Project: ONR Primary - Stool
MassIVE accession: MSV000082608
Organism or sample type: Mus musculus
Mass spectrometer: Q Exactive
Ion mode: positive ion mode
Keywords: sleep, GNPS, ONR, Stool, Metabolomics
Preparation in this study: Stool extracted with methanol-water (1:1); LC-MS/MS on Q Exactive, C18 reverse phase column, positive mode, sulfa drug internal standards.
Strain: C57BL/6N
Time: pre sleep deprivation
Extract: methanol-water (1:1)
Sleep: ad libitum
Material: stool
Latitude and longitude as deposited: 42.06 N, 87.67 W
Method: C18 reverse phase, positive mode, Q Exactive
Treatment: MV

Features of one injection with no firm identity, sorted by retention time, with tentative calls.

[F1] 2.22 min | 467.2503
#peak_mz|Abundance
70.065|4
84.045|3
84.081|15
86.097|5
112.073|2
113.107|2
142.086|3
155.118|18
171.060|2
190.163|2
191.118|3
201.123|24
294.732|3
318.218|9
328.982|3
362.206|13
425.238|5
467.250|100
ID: Ion formula probably C22H35N4O7+. This scan alone may not settle the call.
Peak assignments: 467.250 precursor; 425.238 C20H33N4O6+ (C2H2O lost); 362.206 C19H28N3O4+; 318.218 C18H28N3O2+; 201.123 C9H17N2O3+; 191.118 C11H15N2O+; 171.060 C3H11N2O6+; 155.118 C8H15N2O+; 142.086 C7H12NO2+; 113.107 C6H13N2+; 86.097 C5H12N+; 84.081 C5H10N+; 84.045 C4H6NO+; 70.065 C4H8N+

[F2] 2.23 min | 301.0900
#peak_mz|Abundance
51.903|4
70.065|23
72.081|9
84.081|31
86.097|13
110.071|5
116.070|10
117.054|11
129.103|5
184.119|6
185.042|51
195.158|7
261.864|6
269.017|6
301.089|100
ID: Fragments with one fitting formula: 117.054 C5H9O3+, 116.070 C5H10NO2+, 110.071 C5H8N3+, 86.097 C5H12N+, 84.081 C5H10N+, 72.081 C4H10N+, 70.065 C4H8N+. Often a marker: 86.097 (leucine or isoleucine immonium), 84.081 (lysine or pipecolate immonium), 70.065 (proline immonium); isomers are possible.

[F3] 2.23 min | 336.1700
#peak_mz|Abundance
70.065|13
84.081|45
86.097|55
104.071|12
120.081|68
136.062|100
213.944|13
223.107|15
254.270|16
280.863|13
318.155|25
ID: Fragments with one fitting formula: 120.081 C8H10N+, 104.071 C4H10NO2+, 86.097 C5H12N+, 84.081 C5H10N+, 70.065 C4H8N+. Often a marker: 120.081 (phenylalanine immonium), 86.097 (leucine or isoleucine immonium), 84.081 (lysine or pipecolate immonium); isomers are possible.

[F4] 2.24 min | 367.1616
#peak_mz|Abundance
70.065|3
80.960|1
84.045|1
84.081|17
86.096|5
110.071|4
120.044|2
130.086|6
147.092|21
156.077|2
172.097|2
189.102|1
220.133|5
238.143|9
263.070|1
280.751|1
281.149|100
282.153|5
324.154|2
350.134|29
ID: Ion formula probably C16H23N4O6+. This scan alone may not settle the call.
Peak assignments: 350.134 C16H20N3O6+ (NH3 lost); 281.149 C14H21N2O4+ (C2H2N2O2 lost); 238.143 C13H20NO3+; 220.133 C13H18NO2+; 147.092 C9H11N2+; 130.086 C6H12NO2+; 110.071 C5H8N3+; 86.096 C5H12N+; 84.081 C5H10N+

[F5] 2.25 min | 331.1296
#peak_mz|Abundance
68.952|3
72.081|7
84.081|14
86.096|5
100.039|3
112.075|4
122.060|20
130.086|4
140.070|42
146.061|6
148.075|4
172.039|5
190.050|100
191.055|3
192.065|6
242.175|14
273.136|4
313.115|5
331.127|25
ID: Fragments with one fitting formula: 140.070 C7H10NO2+, 122.060 C7H8NO+, 84.081 C5H10N+, 72.081 C4H10N+. Candidate ion formulas, none certain: C17H19N2O5+, score 0.38.

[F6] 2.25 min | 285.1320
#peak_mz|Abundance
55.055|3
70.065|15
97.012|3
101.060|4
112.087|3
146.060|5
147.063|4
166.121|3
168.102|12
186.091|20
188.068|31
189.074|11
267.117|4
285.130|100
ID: Fragments with one fitting formula: 168.102 C9H14NO2+, 112.087 C5H10N3+, 101.060 C5H9O2+, 70.065 C4H8N+, 55.055 C4H7+. Often a marker: 70.065 (proline immonium); isomers are possible.

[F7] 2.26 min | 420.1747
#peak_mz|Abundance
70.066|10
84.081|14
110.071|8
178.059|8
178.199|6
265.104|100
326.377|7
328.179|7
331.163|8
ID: Fragments with one fitting formula: 110.071 C5H8N3+, 84.081 C5H10N+, 70.066 C4H8N+.

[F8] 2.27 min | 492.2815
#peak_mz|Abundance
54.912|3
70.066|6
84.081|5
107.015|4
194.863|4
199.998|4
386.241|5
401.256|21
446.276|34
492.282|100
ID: Ion formula probably C24H38N5O6+.
Peak assignments: 492.282 precursor; 446.276 C23H36N5O4+ (CH2O2 lost); 401.256 C22H33N4O3+ (C2H5NO3 lost); 386.241 C17H32N5O5+; 84.081 C5H10N+; 70.066 C4H8N+
Possible structures for C24H37N5O6 [M+H]+ (probability): O=COCN1CCCN2CCN(CC(=O)O)CCCN(CC1)CC(Cc1ccc([N+](=O)[O-])cc1)C2, p=0.11; other, p=0.89
